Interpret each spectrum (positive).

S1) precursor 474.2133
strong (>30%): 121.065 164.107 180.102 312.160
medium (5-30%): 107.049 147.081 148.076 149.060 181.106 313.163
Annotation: Mass differences fit C6H10O5 to 312.160. By mass alone: 164.107 C10H14NO+, 121.065 C8H9O+, 107.049 C7H7O+. RT = 206 s

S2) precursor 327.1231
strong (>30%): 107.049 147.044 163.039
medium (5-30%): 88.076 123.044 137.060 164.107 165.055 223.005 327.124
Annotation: Likely formula C19H18O5 ([M+H]+, ion C19H19O5+). RT = 207 s.
Fragment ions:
107.049 C7H7O+
123.044 C7H7O2+
137.060 C8H9O2+
147.044 C9H7O2+
163.039 C9H7O3+
165.055 C9H9O3+
327.124 C19H19O5+ precursor
Structure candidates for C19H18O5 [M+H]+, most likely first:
Geiparvarin, CC(=CCOc1ccc2ccc(=O)oc2c1)C1=CC(=O)C(C)(C)O1 (0.14)
7-[3-(4-methoxyphenoxy)propoxy]chromen-2-one, COc1ccc(OCCCOc2ccc3ccc(=O)oc3c2)cc1 (0.04)
CC(=CCOc1ccc2ccc(=O)oc2c1)CC1C=C(C)C(=O)O1 (0.03)
something else (0.79)

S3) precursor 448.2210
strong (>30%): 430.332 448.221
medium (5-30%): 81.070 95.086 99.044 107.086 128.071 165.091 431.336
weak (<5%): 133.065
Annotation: By mass alone: 128.071 C6H10NO2+, 107.086 C8H11+, 99.044 C5H7O2+, 95.086 C7H11+, 81.070 C6H9+. RT = 211 s

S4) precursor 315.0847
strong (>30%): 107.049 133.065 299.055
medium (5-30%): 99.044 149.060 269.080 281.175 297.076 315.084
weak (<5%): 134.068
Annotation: By mass alone: 107.049 C7H7O+, 99.044 C5H7O2+. Candidate ion formulas, none certain: C11H16N4O5P+, score 0.08. RT = 212 s

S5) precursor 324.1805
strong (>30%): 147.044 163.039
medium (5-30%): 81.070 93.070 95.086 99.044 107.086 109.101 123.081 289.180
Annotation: Best ion formula, uncertain: C17H26NO5+. RT = 212 s.
Fragment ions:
81.070 C6H9+
93.070 C7H9+
95.086 C7H11+
99.044 C5H7O2+
107.086 C8H11+
109.101 C8H13+
123.081 C8H11O+
147.044 C9H7O2+
163.039 C9H7O3+
Structure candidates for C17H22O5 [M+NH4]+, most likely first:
CC=C(COC(C)=O)C(=O)OC1C=C(C=O)C(C)(C)C=C1C (0.10)
Phyllostictone C, C=C(CO)C1CCC2(C)OC3=C(CC12)C(=O)C1CC3(O)CO1 (0.03)
something else (0.87)

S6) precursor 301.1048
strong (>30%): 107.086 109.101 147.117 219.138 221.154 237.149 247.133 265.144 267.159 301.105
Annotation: By mass alone: 147.117 C11H15+, 109.101 C8H13+, 107.086 C8H11+. RT = 214 s

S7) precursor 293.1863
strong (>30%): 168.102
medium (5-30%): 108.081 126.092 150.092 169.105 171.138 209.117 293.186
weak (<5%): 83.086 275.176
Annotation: Composition C16H25N2O3+; not identified further. A better scan would help confirm this. RT = 215 s.
Fragment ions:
108.081 C7H10N+
126.092 C7H12NO+
150.092 C9H12NO+
168.102 C9H14NO2+
171.138 C10H19O2+
209.117 C12H17O3+
275.176 C16H23N2O2+
293.186 C16H25N2O3+ precursor

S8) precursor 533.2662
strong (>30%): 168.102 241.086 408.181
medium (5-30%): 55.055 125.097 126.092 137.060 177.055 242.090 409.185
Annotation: By mass alone: 168.102 C9H14NO2+, 137.060 C8H9O2+, 126.092 C7H12NO+, 125.097 C8H13O+, 55.055 C4H7+. RT = 216 s

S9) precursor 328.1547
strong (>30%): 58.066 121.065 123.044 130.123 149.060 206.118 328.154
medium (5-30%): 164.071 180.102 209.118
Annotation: Likely formula C19H21NO4 ([M+H]+, ion C19H22NO4+). RT = 216 s.
Fragment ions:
58.066 C3H8N+
121.065 C8H9O+
123.044 C7H7O2+
130.123 C7H16NO+
149.060 C9H9O2+
164.071 C9H10NO2+
180.102 C10H14NO2+
206.118 C12H16NO2+
209.118 C12H17O3+
328.154 C19H22NO4+ precursor

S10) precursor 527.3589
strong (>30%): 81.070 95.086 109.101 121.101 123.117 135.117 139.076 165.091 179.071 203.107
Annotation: By mass alone: 139.076 C8H11O2+, 135.117 C10H15+, 123.117 C9H15+, 121.101 C9H13+, 109.101 C8H13+, 95.086 C7H11+, 81.070 C6H9+. RT = 217 s

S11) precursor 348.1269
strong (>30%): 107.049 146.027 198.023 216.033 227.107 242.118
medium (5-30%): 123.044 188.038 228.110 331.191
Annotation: Best ion formula, uncertain: C18H22NO4S+. RT = 218 s.
Fragment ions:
107.049 C7H7O+
123.044 C7H7O2+
146.027 C5H8NO2S+
188.038 C7H10NO3S+
198.023 C8H8NO3S+
216.033 C8H10NO4S+
227.107 C15H15O2+
242.118 C15H16NO2+

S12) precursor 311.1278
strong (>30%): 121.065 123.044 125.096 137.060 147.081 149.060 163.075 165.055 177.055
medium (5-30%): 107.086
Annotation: Best ion formula, uncertain: C19H19O4+. RT = 218 s.
Fragment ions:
107.086 C8H11+
121.065 C8H9O+
123.044 C7H7O2+
125.096 C8H13O+
137.060 C8H9O2+
147.081 C10H11O+
149.060 C9H9O2+
163.075 C10H11O2+
165.055 C9H9O3+
177.055 C10H9O3+

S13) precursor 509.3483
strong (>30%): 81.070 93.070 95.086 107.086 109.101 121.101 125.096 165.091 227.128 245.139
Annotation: Candidate ion formulas, none certain: C29H49O7+, score 0.64. Under C29H49O7+: peaks explained: 245.139 C12H21O5+, 227.128 C12H19O4+, 165.091 C10H13O2+, 125.096 C8H13O+, 121.101 C9H13+, 109.101 C8H13+, 107.086 C8H11+, 95.086 C7H11+, 93.070 C7H9+, 81.070 C6H9+. RT = 219 s

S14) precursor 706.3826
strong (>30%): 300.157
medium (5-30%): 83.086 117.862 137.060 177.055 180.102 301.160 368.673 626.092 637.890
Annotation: By mass alone: 83.086 C6H11+. RT = 219 s

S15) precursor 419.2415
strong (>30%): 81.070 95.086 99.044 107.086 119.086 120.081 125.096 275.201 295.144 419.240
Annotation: By mass alone: 125.096 C8H13O+, 120.081 C8H10N+, 119.086 C9H11+, 107.086 C8H11+, 99.044 C5H7O2+, 95.086 C7H11+, 81.070 C6H9+. Commonly read as 120.081 (phenylalanine immonium), though other structures fit. RT = 220 s

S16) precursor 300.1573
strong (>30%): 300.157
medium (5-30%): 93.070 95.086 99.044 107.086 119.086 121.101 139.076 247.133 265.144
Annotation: Likely formula C16H23NO3 ([M+Na]+, ion C16H23NNaO3+). Another ion of the same compound would help confirm this. RT = 221 s.
Fragment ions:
93.070 C7H9+
95.086 C7H11+
99.044 C5H7O2+
107.086 C8H11+
119.086 C9H11+
121.101 C9H13+
139.076 C8H11O2+
247.133 C15H19O3+
300.157 C16H23NNaO3+ precursor

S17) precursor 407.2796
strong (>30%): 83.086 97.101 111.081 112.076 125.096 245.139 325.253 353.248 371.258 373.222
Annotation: Likely formula C24H38O5 ([M+H]+, ion C24H39O5+). RT = 221 s.
Fragment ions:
83.086 C6H11+
97.101 C7H13+
111.081 C7H11O+
125.096 C8H13O+
245.139 C12H21O5+
325.253 C23H33O+
353.248 C24H33O2+
371.258 C24H35O3+
Structure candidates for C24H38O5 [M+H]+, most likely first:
3-alpha-7-beta-12-keto, CC(CCC(=O)O)C1CCC2C3C(O)CC4CC(O)CCC4(C)C3CC(=O)C12C (0.18)
3alpha,12beta-Dihydroxy-11-oxo-5beta-cholan-24-oic Acid, CC(CCC(=O)O)C1CCC2C3CCC4CC(O)CCC4(C)C3C(=O)C(O)C12C (0.08)
3alpha,9alpha-Dihydroxy-11-oxo-5beta-cholan-24-oic Acid, CC(CCC(=O)O)C1CCC2C3CCC4CC(O)CCC4(C)C3(O)C(=O)CC12C (0.07)
something else (0.67)

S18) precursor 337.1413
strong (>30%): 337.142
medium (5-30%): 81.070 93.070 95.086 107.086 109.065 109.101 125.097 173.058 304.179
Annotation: Best ion formula, uncertain: C19H22NaO4+. RT = 226 s.
Fragment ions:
81.070 C6H9+
93.070 C7H9+
95.086 C7H11+
107.086 C8H11+
109.065 C7H9O+
109.101 C8H13+
125.097 C8H13O+
173.058 C9H10NaO2+
337.142 C19H22NaO4+ precursor

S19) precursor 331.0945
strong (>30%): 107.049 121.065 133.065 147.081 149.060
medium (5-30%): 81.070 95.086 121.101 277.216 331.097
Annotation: Candidate ion formulas, none certain: C14H20O7P+, score 0.70; C19H16NaO4+, score 0.13; C15H20ClO6+, score 0.08. Top candidate: [M+H]+ of C14H19O7P. Under C14H20O7P+: main product ions: 149.060 C9H9O2+, 147.081 C10H11O+, 133.065 C9H9O+, 121.101 C9H13+, 121.065 C8H9O+, 107.049 C7H7O+, 95.086 C7H11+, 81.070 C6H9+. RT = 230 s

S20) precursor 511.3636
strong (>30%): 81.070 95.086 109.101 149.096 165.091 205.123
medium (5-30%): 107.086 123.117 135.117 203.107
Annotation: Likely formula C29H50O7 ([M+H]+, ion C29H51O7+). RT = 232 s.
Fragment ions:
81.070 C6H9+
95.086 C7H11+
107.086 C8H11+
109.101 C8H13+
123.117 C9H15+
135.117 C10H15+
149.096 C10H13O+
165.091 C10H13O2+
203.107 C13H15O2+
205.123 C13H17O2+
Structure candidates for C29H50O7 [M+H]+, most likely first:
CC1=C(C)C(=O)C(CCC(C)(O)CCCC(C)(O)CCCC(C)(O)CCC(O)C(C)(C)O)=C(C)C1=O (in silico) (0.12)
something else (0.88)

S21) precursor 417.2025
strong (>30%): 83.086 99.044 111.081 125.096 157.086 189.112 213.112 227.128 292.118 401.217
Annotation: Candidate ion formulas, none certain: C22H29N2O6+, score 0.66. Top candidate: [M+H]+ of C22H28N2O6. Under C22H29N2O6+: assigned ions: 292.118 C15H18NO5+, 227.128 C12H19O4+, 213.112 C11H17O4+, 189.112 C9H17O4+, 157.086 C8H13O3+, 125.096 C8H13O+, 111.081 C7H11O+, 99.044 C5H7O2+, 83.086 C6H11+. RT = 232 s

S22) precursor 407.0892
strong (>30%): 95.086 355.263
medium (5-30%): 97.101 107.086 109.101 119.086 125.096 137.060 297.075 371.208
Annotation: Best ion formula, uncertain: C21H20KO6+. Another ion of the same compound would help confirm this. RT = 235 s.
Fragment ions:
95.086 C7H11+
97.101 C7H13+
107.086 C8H11+
109.101 C8H13+
119.086 C9H11+
125.096 C8H13O+
137.060 C8H9O2+
297.075 C17H13O5+

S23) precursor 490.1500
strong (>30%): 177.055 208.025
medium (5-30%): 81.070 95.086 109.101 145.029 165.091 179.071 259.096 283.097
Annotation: Candidate ion formulas, none certain: C27H24NO8+, score 0.86. Under C27H24NO8+: fragment formulas: 283.097 C17H15O4+, 259.096 C15H15O4+, 208.025 C9H6NO5+, 179.071 C10H11O3+, 177.055 C10H9O3+, 165.091 C10H13O2+, 145.029 C9H5O2+, 109.101 C8H13+, 95.086 C7H11+, 81.070 C6H9+. RT = 241 s

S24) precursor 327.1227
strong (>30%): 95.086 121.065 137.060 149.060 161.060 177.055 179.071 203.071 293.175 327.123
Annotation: Best ion formula, uncertain: C19H19O5+. RT = 242 s.
Fragment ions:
95.086 C7H11+
121.065 C8H9O+
137.060 C8H9O2+
149.060 C9H9O2+
161.060 C10H9O2+
177.055 C10H9O3+
179.071 C10H11O3+
203.071 C12H11O3+
327.123 C19H19O5+ precursor

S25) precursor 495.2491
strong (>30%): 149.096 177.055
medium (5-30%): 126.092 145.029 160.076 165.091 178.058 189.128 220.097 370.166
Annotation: Likely formula C28H34N2O6 ([M+H]+, ion C28H35N2O6+). Class: Cinnamic acids and derivatives. RT = 243 s.
Fragment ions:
126.092 C7H12NO+
145.029 C9H5O2+
149.096 C10H13O+
160.076 C10H10NO+
165.091 C10H13O2+
177.055 C10H9O3+
189.128 C13H17O+
220.097 C12H14NO3+
370.166 C21H24NO5+

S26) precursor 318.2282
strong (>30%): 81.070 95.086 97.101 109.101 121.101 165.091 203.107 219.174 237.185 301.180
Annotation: Best ion formula, uncertain: C16H32NO5+. The call may need more than this one scan. RT = 247 s.
Fragment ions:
81.070 C6H9+
95.086 C7H11+
97.101 C7H13+
109.101 C8H13+
121.101 C9H13+
165.091 C10H13O2+
219.174 C15H23O+
237.185 C15H25O2+

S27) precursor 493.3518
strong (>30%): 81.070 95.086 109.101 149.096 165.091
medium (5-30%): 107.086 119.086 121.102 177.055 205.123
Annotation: Likely formula C29H48O6 ([M+H]+, ion C29H49O6+). Class: Prenol lipids. RT = 249 s.
Fragment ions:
81.070 C6H9+
95.086 C7H11+
107.086 C8H11+
109.101 C8H13+
119.086 C9H11+
121.102 C9H13+
149.096 C10H13O+
165.091 C10H13O2+
177.055 C10H9O3+
205.123 C13H17O2+

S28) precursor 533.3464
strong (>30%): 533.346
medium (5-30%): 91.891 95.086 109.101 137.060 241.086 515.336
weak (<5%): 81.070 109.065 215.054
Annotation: Mass differences fit H2O to 515.336. By mass alone: 137.060 C8H9O2+, 109.101 C8H13+, 109.065 C7H9O+, 95.086 C7H11+, 81.070 C6H9+. RT = 250 s

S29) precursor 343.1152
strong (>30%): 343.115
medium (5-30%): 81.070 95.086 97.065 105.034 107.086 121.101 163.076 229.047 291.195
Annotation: Best ion formula, uncertain: C17H20NaO6+. RT = 251 s.
Fragment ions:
81.070 C6H9+
95.086 C7H11+
97.065 C6H9O+
105.034 C7H5O+
107.086 C8H11+
121.101 C9H13+
163.076 C10H11O2+
229.047 C11H10NaO4+
343.115 C17H20NaO6+ precursor

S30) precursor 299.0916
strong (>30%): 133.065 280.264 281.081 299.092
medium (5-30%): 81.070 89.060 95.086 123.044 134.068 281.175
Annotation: Best ion formula, uncertain: C17H15O5+. RT = 253 s

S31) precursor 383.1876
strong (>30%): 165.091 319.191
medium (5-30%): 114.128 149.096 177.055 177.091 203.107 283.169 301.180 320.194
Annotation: By mass alone: 149.096 C10H13O+, 114.128 C7H16N+. RT = 253 s

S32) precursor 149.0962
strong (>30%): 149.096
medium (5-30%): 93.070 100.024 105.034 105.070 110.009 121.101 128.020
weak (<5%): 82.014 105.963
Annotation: Composition C10H13O+; not identified further. RT = 253 s

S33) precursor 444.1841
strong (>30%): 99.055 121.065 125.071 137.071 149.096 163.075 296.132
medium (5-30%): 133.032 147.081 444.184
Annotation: By mass alone: 149.096 C10H13O+, 137.071 C7H9N2O+, 125.071 C6H9N2O+, 121.065 C8H9O+, 99.055 C4H7N2O+. RT = 256 s

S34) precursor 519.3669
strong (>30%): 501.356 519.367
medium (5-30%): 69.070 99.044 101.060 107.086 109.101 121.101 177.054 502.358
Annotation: By mass alone: 121.101 C9H13+, 109.101 C8H13+, 107.086 C8H11+, 101.060 C5H9O2+, 99.044 C5H7O2+, 69.070 C5H9+. RT = 257 s

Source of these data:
Sample origin: Homo sapiens
Mass spectrometer: Q Exactive
Study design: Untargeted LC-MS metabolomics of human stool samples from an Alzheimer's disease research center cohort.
Material: stool
Dataset: U19 Stanford ADRC Samples
MassIVE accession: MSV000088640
